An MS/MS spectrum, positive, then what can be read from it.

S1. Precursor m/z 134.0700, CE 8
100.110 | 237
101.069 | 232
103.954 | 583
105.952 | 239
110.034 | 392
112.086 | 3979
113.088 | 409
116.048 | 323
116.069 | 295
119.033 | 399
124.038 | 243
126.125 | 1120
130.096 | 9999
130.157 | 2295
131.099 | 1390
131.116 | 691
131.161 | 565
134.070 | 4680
Formula: undetermined. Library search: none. Observed at 244 s.

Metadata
Species: Homo sapiens
MS platform: Agilent 6550 QTOF
Sample metadata: method: HILIC positive mode; material: follicular fluid; fertility status: Control; sample source: Follicular fluid
Dataset: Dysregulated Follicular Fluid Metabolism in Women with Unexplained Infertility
